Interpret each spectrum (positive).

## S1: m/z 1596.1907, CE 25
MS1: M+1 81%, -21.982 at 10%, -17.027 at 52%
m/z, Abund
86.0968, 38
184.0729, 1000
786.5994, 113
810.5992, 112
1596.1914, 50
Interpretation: Best ion formula, uncertain: C90H169N2O16P2+. Elutes at 9.9 min.
Peaks:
1596.1914 C90H169N2O16P2+ precursor
184.0729 C5H15NO4P+

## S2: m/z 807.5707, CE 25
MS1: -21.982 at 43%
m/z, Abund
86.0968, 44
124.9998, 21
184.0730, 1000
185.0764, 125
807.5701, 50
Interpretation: Likely the lipid PC 38:6 (C46H80NO8P, [M+H]+). What was isolated is the M+1 isotope of that ion. Estimated probability 0.86. Elutes at 10.0 min.

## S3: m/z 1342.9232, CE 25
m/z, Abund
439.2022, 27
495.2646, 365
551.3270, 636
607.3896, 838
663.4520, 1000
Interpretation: Ion formula C84H130NO8P2+; adduct and structure open. This ion alone may not settle the call. Some main peaks are unassigned, so the spectrum may be mixed. Elutes at 10.0 min.

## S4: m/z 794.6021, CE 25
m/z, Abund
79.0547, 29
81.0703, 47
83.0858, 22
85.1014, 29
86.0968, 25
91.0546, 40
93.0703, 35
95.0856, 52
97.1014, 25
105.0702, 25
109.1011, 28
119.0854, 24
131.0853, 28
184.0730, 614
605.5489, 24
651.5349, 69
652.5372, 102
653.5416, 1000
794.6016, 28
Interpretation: C46H85NO7P+; most likely C46H84NO7P as [M+H]+. No structure assigned. This scan alone may not settle the call. Estimated probability 0.78. The spectrum may be mixed. Elutes at 9.9 min.
Peaks:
794.6016 C46H85NO7P+ precursor
184.0730 C5H15NO4P+
95.0856 C7H11+
91.0546 C7H7+
81.0703 C6H9+

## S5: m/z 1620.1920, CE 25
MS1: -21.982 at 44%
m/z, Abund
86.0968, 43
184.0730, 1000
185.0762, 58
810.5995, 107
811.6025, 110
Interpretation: Lipid PC 38:4 (C46H84NO8P, [2M+H]+); chains and positions are not fixed. This ion alone may not settle the call. Estimated probability 0.91. Elutes at 9.9 min.
Peaks:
184.0730 C5H15NO4P+
86.0968 C5H12N+

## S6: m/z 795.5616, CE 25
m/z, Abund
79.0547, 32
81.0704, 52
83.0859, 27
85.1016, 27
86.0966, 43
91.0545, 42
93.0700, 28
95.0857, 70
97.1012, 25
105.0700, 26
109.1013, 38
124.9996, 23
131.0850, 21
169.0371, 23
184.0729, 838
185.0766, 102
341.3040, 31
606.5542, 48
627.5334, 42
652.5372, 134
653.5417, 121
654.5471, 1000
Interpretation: Best ion formula, uncertain: C44H80N2O8P+. This ion alone may not settle the call. Estimated probability 0.73. Elutes at 10.0 min.
Peaks:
654.5471 C42H72NO4+ (C2H8NO4P lost)
184.0729 C5H15NO4P+
95.0857 C7H11+
91.0545 C7H7+
86.0966 C5H12N+
81.0704 C6H9+

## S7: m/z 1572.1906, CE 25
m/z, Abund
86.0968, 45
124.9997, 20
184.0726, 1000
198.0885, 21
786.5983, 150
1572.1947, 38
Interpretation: Lipid PC 36:2 (C44H84NO8P, [2M+H]+); chains and positions are not fixed. This ion alone may not settle the call. Estimated probability 0.90. Elutes at 9.9 min.
Peaks:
1572.1947 C88H169N2O16P2+ precursor
184.0726 C9H12O4+•
86.0968 C5H12N+

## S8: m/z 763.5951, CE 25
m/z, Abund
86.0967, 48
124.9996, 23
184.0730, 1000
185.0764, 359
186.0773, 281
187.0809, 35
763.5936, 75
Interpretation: Best ion formula, uncertain: C41H84N2O8P+. Estimated probability 0.68. Elutes at 10.0 min.
Peaks:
763.5936 C41H84N2O8P+ precursor
184.0730 C5H15NO4P+
86.0967 C5H12N+

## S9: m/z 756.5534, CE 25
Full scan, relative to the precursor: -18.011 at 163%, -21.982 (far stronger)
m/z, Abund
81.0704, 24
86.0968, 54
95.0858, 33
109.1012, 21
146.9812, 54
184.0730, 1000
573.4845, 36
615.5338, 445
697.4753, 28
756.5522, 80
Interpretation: Ion formula C42H79NO8P+; adduct and structure open. Class: Glycerophospholipids. This scan alone may not settle the call. Estimated probability 0.97. Elutes at 9.9 min.
Peaks:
756.5522 C42H79NO8P+ precursor
615.5338 C40H71O4+ (C2H8NO4P lost)
184.0730 C5H15NO4P+
86.0968 C5H12N+

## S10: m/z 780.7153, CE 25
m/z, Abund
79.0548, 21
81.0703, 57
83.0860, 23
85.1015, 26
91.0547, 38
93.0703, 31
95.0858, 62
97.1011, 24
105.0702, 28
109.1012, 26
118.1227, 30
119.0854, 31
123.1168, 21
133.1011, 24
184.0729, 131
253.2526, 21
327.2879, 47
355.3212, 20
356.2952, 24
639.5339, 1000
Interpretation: By mass alone: 95.0858 C7H11+, 81.0703 C6H9+. No formula scored well. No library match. The spectrum may be mixed. Elutes at 10.0 min.

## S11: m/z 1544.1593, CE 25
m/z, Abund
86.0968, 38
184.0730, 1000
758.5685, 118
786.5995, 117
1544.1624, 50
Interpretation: Best ion formula, uncertain: C86H165N2O16P2+. Elutes at 10.0 min.
Peaks:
1544.1624 C86H165N2O16P2+ precursor
184.0730 C5H15NO4P+

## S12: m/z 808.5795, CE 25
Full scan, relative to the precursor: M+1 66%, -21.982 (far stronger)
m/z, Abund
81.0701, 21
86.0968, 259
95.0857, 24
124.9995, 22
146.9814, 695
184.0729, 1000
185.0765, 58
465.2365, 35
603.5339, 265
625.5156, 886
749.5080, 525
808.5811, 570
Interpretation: Best ion formula, uncertain: C44H84NNaO8P+. Estimated probability 0.77. Elutes at 9.9 min.
Peaks:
808.5811 C44H84NNaO8P+ precursor
749.5080 C41H75NaO8P+ (C3H9N lost)
146.9814 C2H5NaO4P+
86.0968 C5H12N+

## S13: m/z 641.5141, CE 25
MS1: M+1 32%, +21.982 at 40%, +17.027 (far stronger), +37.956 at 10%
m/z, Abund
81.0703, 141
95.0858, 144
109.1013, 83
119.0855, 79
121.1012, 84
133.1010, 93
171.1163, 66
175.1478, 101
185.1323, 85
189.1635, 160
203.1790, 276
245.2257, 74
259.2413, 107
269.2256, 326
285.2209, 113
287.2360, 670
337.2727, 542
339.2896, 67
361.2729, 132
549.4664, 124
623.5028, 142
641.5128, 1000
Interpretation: Ion formula C41H69O5+; adduct and structure open. Estimated probability 0.94. Elutes at 9.9 min.
Peaks:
641.5128 C41H69O5+ precursor
623.5028 C41H67O4+ (H2O lost)
549.4664 C38H61O2+ (C3H8O3 lost)
361.2729 C23H37O3+
339.2896 C21H39O3+
285.2209 C20H29O+
203.1790 C15H23+
189.1635 C14H21+
185.1323 C14H17+
175.1478 C13H19+
171.1163 C13H15+
133.1010 C10H13+
121.1012 C9H13+
119.0855 C9H11+
109.1013 C8H13+
95.0858 C7H11+
81.0703 C6H9+

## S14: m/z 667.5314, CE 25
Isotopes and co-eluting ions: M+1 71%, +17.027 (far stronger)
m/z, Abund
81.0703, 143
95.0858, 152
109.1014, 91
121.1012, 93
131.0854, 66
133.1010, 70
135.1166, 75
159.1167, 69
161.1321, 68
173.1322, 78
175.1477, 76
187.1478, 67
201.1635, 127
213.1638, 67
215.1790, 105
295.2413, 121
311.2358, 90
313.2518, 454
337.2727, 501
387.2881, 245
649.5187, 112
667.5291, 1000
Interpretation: Best ion formula, uncertain: C43H71O5+. Estimated probability 0.87. Elutes at 10.0 min.
Peaks:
667.5291 C43H71O5+ precursor
649.5187 C43H69O4+ (H2O lost)
313.2518 C22H33O+
295.2413 C22H31+
215.1790 C16H23+
213.1638 C16H21+
201.1635 C15H21+
187.1478 C14H19+
175.1477 C13H19+
173.1322 C13H17+
161.1321 C12H17+
159.1167 C12H15+
135.1166 C10H15+
133.1010 C10H13+
131.0854 C10H11+
121.1012 C9H13+
109.1014 C8H13+
95.0858 C7H11+
81.0703 C6H9+

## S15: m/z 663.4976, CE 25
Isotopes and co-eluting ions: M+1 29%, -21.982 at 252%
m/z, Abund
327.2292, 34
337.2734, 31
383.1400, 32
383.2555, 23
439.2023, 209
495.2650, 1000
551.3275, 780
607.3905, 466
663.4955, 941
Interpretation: Ion formula C41H68NaO5+; adduct and structure open. This ion alone may not settle the call. Some main peaks are unassigned, so the spectrum may be mixed. Elutes at 9.9 min.

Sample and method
MS platform: Thermo Q Exactive Plus Orbitrap
Run details: run type: pooled QC; method: positive mode, reversed phase C18; chromatography: Reversed phase; ACQUITY UPLC CSH C18 (100 x 2.1mm,1.7um); material: Liver
Study: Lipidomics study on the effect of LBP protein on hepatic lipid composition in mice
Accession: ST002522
